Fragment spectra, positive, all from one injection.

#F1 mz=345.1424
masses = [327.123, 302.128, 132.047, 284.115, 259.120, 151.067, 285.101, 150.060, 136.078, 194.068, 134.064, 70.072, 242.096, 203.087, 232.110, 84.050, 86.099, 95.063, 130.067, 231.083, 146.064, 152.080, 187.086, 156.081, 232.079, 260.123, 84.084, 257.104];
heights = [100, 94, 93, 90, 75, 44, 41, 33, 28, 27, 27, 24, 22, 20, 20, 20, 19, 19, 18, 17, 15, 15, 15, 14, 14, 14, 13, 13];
Likely metal adduct ion. (p = 0.53). RT = 120 s

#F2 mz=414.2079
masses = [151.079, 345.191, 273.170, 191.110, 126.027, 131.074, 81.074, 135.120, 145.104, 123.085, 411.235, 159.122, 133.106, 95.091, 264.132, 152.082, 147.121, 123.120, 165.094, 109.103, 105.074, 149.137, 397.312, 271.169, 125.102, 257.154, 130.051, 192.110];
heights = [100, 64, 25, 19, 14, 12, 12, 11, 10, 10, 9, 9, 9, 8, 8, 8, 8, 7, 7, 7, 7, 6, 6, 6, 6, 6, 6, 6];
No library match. Formula: undetermined. RT = 267 s

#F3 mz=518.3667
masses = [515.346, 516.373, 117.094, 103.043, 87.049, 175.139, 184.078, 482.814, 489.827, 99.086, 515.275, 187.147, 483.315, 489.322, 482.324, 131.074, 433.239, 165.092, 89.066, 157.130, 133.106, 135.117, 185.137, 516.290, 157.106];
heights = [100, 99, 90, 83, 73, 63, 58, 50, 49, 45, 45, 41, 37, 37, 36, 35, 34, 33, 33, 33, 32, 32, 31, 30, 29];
Ion formula probably C27H52NO8+. The call may need more than this one scan. RT = 426 s

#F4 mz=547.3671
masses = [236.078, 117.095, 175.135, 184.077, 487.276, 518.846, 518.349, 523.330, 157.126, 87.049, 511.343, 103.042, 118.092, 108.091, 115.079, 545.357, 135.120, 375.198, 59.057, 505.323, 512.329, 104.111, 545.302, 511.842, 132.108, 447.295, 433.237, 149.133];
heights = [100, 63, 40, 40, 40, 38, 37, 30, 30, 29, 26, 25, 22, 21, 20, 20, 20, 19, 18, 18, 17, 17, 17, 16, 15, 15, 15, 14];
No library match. Formula: undetermined. Mass differences fit H2O + NH3 to 512.329, 2 H2O to 511.343, C3H6 to 505.323. RT = 440 s

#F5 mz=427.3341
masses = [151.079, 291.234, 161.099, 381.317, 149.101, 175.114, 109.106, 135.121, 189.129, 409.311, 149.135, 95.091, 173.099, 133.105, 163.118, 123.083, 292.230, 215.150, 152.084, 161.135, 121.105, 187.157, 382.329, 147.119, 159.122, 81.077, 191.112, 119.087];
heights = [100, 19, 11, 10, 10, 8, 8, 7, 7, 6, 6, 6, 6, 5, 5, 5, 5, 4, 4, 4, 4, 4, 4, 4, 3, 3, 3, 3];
Ion formula probably C27H43N2O2+. Some main peaks are unassigned, so the spectrum may be mixed. RT = 471 s

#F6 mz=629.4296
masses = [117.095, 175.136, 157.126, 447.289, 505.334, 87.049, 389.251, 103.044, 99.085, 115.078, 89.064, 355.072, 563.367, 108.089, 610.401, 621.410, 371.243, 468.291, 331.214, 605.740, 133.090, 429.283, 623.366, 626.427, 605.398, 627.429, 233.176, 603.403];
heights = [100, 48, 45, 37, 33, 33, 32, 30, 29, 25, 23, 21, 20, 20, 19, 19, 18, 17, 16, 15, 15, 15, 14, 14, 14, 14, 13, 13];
Ion formula probably C32H62NaO10+. The call may need more than this one scan. RT = 560 s

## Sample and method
Organism: Mus musculus
MS platform: impact
Sample metadata: time: day 7 post-infection; extract: 50% methanol; latitude and longitude as deposited: 32.84 N, 117.26 W; method: LC-MS C18 positive ESI, maXis Impact; health: healthy; treatment: uninfected control; material: feces; infection phase: post
